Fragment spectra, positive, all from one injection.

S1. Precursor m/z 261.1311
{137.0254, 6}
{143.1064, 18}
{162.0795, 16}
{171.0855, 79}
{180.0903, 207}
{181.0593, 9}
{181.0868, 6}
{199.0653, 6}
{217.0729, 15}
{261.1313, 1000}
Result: Composition C10H22NaO6+; not identified further. This ion alone may not settle the call. Eluted at 0.9 min.

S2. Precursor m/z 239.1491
{83.0470, 20}
{89.0594, 1000} C4H9O2+
{90.0652, 53}
{104.0674, 21}
{107.0683, 19}
{125.0966, 23}
{133.0630, 39}
{133.0853, 651}
{134.0865, 112}
{135.1010, 29}
{143.0709, 21}
{143.1047, 20}
{145.0851, 36}
{151.0923, 108}
{153.0610, 23}
{155.0426, 21}
{165.0891, 21}
{171.0344, 20}
{171.0836, 30}
{177.1134, 115}
{178.1136, 51}
{179.1182, 25}
{180.1307, 21}
{195.1238, 161}
{203.0338, 28}
{206.0259, 24}
{223.1039, 52}
{239.1496, 796} C10H23O6+ (precursor)
Result: Tentatively pentaethylene glycol, OCCOCCOCCOCCOCCO or a related isomer (C10H22O6, [M+H]+). A better scan would help confirm this. (p = 0.54). Eluted at 0.9 min.
Candidates for C10H22O6 [M+H]+, with the chance of each: pentaethylene glycol, OCCOCCOCCOCCOCCO 0.39; 2-[2-[1-[2-(2-hydroxyethoxy)ethoxy]ethoxy]ethoxy]ethanol, CC(OCCOCCO)OCCOCCO 0.03; 4-[2-[2-(2-hydroxyethoxy)ethoxy]ethoxy]butane-1,3-diol, OCCOCCOCCOCC(O)CCO 0.03; not listed 0.55

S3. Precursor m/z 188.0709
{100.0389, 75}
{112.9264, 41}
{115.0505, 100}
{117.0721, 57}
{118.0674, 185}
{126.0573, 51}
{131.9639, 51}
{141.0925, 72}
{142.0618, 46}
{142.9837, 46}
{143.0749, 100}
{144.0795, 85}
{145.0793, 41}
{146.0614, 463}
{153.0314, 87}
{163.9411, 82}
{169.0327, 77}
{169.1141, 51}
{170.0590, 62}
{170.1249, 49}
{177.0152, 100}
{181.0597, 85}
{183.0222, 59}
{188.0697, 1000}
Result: Composition C11H10NO2+; not identified further. Eluted at 0.9 min.

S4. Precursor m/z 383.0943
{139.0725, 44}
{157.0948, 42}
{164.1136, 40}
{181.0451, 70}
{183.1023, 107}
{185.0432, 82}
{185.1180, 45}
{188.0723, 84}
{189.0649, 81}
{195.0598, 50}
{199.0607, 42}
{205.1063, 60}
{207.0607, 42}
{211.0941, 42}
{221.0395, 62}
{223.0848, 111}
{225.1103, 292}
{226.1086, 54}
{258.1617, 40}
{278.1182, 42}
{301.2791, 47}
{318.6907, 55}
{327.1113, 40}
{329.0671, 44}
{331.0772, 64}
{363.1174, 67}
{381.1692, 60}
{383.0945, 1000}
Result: Ion formula probably C15H20NaO10+. This ion alone may not settle the call. Eluted at 1.0 min.

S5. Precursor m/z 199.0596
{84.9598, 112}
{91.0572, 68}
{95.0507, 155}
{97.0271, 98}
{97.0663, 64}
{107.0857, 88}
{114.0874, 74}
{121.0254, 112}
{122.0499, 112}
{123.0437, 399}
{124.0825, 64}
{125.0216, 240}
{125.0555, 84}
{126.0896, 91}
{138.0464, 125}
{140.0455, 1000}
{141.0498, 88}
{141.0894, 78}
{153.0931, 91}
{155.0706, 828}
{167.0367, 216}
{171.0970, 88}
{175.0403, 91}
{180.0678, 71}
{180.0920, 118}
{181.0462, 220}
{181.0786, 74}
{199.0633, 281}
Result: Ion formula probably C9H11O5+. Eluted at 1.0 min.

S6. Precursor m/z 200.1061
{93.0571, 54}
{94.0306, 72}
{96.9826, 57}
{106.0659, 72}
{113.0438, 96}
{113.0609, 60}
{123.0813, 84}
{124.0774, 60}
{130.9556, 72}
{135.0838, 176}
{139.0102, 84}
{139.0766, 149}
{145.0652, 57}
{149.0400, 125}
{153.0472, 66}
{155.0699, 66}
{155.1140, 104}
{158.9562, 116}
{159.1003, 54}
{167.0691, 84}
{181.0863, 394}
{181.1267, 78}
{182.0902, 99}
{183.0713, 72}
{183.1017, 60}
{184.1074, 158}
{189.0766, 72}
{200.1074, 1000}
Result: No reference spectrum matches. No confident formula. Eluted at 1.1 min.

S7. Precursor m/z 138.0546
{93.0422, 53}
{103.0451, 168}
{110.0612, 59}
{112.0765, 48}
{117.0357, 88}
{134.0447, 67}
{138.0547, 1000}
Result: Ion formula probably C7H8NO2+. A better scan would help confirm this. Eluted at 1.1 min.

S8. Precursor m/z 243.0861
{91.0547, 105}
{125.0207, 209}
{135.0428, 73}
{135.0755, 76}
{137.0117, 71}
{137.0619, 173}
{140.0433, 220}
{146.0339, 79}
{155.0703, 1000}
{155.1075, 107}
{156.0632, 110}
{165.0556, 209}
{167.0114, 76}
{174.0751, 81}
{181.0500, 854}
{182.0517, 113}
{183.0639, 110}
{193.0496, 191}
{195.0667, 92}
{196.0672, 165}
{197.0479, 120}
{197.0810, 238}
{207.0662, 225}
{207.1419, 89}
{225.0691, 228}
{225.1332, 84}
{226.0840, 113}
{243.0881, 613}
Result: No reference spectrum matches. Ranked ion formulas (unconfirmed): C11H15O6+ (36% of fragment height). Top candidate: [M+H]+ of C11H14O6. Assuming C11H15O6+: main product ions: 197.0810 C10H13O4+, 193.0496 C10H9O4+, 181.0500 C9H9O4+, 155.1075 C9H15O2+, 155.0703 C8H11O3+, 91.0547 C7H7+. Precursor loses CH2O2 to 197.0810, C2H4O2 to 183.0639. Eluted at 1.1 min.

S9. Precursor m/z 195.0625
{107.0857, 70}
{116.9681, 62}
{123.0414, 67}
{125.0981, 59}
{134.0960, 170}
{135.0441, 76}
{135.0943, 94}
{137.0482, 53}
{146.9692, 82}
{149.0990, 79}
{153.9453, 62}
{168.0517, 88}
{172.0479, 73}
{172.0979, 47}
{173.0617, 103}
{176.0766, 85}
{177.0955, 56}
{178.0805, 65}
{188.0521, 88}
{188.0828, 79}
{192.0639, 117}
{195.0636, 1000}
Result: Ion formula probably C8H12NaO4+. A better scan would help confirm this. Eluted at 1.1 min.

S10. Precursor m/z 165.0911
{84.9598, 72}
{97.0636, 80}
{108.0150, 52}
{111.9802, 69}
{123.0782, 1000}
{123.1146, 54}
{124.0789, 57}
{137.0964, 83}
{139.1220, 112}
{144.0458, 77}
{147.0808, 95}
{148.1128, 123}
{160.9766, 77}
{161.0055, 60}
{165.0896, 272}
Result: Composition C10H13O2+; not identified further. A better scan would help confirm this. Much of the strong signal is not assigned to this ion. Eluted at 1.2 min.

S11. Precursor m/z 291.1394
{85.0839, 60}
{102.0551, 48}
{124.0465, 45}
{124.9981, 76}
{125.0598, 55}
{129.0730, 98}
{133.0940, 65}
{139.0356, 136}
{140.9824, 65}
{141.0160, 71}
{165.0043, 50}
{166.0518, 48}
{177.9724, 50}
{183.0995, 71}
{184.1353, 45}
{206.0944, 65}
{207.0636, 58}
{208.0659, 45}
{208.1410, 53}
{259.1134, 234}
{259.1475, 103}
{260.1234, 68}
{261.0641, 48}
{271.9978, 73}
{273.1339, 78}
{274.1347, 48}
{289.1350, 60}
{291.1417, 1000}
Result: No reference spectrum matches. No confident formula. Precursor loses CH4O to 259.1134. Low-mass fragments fit 125.0598 C7H9O2+, 102.0551 C4H8NO2+. Eluted at 1.3 min.

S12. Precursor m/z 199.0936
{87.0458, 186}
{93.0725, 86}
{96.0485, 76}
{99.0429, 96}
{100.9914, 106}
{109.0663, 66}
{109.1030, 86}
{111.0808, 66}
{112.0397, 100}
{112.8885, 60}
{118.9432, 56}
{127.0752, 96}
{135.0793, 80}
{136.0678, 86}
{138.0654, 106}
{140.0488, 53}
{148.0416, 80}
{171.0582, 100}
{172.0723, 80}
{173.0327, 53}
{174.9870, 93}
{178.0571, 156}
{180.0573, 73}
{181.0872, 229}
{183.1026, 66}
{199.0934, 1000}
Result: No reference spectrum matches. No confident formula. Low-mass fragments fit 127.0752 C7H11O2+. Eluted at 1.3 min.

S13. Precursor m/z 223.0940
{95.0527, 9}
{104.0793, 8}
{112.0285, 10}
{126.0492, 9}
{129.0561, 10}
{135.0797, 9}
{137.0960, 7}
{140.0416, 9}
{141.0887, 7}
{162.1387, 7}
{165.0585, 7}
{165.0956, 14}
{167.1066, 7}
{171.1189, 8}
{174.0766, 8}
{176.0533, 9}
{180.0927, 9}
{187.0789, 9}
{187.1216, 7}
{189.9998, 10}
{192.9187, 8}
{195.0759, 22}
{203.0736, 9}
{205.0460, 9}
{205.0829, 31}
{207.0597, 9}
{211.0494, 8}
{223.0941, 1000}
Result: Ion formula probably C10H16NaO4+. Eluted at 1.4 min.

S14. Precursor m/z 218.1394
{84.9596, 27}
{85.0647, 55} C5H9O+
{99.0448, 133} C5H7O2+
{109.0637, 43}
{110.1053, 20}
{119.0871, 20}
{125.0582, 25}
{127.0748, 29}
{137.0948, 34}
{140.0704, 22}
{141.0926, 46}
{142.0935, 28}
{146.9965, 31}
{161.0611, 83}
{165.0891, 67}
{166.0878, 58}
{169.0746, 27}
{182.0914, 36}
{183.1011, 1000} C10H15O3+ (H2O + NH3 lost)
{184.1059, 216}
{185.1170, 63}
{190.0883, 26}
{193.0406, 32}
{196.1854, 24}
{199.1296, 26}
{200.0869, 31}
{201.0667, 29}
{201.1093, 124}
Result: C10H20NO4+; most likely C10H16O4 as [M+NH4]+. No structure assigned. A better scan would help confirm this. (p = 0.79). Eluted at 1.4 min.
Candidates for C10H16O4 [M+NH4]+, with the chance of each: 6,9-dioxo-decanoic acid, CC(=O)CCC(=O)CCCCC(=O)O 0.05; 2-[1-(carboxymethyl)cyclohexyl]acetic acid, O=C(O)CC1(CC(=O)O)CCCCC1 0.03; CC12CCC3(C)C(C)(OOC3(C)O1)O2 0.03; not listed 0.89

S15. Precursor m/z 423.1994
{119.0088, 20}
{119.0488, 26}
{139.0387, 141} C7H7O3+
{140.0354, 33}
{149.0607, 23}
{169.0525, 39}
{183.1048, 36}
{189.0192, 19}
{207.0671, 26}
{221.0534, 33}
{222.1382, 20}
{223.0940, 1000} C10H16NaO4+
{223.1376, 20}
{224.0999, 104}
{225.0767, 18}
{225.1078, 330}
{226.1265, 35}
{228.0762, 25}
{235.0675, 20}
{247.0582, 18}
{261.1102, 20}
{262.1170, 34}
{283.1063, 24}
{291.0833, 186} C13H16NaO6+
{292.0880, 29}
{299.2376, 21}
{344.9733, 20}
{387.1814, 24}
Result: Ion formula probably C20H32NaO8+. A better scan would help confirm this. (p = 0.69). Eluted at 1.4 min.

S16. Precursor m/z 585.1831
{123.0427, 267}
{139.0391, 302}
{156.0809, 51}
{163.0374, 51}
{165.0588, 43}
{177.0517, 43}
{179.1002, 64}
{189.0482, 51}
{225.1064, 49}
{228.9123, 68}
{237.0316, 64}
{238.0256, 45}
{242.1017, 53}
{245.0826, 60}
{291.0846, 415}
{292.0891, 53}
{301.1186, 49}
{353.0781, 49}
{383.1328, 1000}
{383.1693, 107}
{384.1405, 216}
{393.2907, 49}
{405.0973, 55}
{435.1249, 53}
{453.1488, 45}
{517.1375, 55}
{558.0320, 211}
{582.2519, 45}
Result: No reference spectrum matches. No confident formula. Low-mass fragments fit 156.0809 C11H10N+, 139.0391 C7H7O3+. Eluted at 1.4 min.

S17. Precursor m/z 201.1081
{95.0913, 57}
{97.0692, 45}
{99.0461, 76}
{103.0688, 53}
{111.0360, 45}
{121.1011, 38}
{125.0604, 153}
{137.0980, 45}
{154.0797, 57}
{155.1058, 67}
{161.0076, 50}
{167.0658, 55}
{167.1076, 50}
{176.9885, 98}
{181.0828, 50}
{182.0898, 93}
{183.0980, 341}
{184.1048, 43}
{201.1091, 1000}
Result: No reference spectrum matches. No confident formula. Precursor loses H2O to 183.0980. Eluted at 1.5 min.

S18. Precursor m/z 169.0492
{81.0330, 29} C5H5O+ (C3H4O3 lost)
{84.0144, 15}
{89.0576, 13}
{100.9921, 15}
{107.0511, 15}
{109.0287, 147} C6H5O2+ (C2H4O2 lost)
{109.0642, 23}
{111.0091, 16}
{111.0434, 45} C6H7O2+ (C2H2O2 lost)
{123.0808, 44}
{124.0149, 14}
{125.0378, 18}
{126.0309, 23}
{126.9889, 16}
{127.0316, 15}
{128.9870, 13}
{141.0545, 344} C7H9O3+ (CO lost)
{142.0580, 24}
{144.0512, 17}
{147.0475, 14}
{150.0893, 17}
{151.0748, 90}
{151.0999, 21}
{152.0769, 13}
{154.0274, 22}
{157.0458, 16}
{160.0529, 14}
{169.0503, 1000} C8H9O4+ (precursor)
Result: C8H9O4+; most likely C8H8O4 as [M+H]+. No structure assigned. (p = 0.71). Eluted at 1.5 min.

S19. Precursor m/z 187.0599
{88.9545, 64}
{95.0855, 56}
{98.9930, 52}
{99.0801, 59} C6H11O+ (C2O4 lost)
{102.0649, 64}
{109.0315, 94}
{115.1057, 61}
{115.1196, 85}
{123.1113, 40}
{127.0387, 367} C6H7O3+ (C2H4O2 lost)
{128.9489, 38}
{139.9634, 38}
{140.0459, 118} C7H8O3+•
{141.0542, 245} C7H9O3+ (CH2O2 lost)
{142.1216, 94}
{146.0563, 45}
{151.0401, 61}
{151.0685, 42}
{155.0338, 1000} C7H7O4+ (CH4O lost)
{156.0378, 78}
{157.0093, 59}
{163.9394, 45}
{168.1393, 47}
{169.0799, 127}
{169.1168, 49}
{170.0656, 87}
{187.0583, 400} C8H11O5+ (precursor)
Result: C8H11O5+; most likely C8H10O5 as [M+H]+. No structure assigned. (p = 0.89). Eluted at 1.6 min.
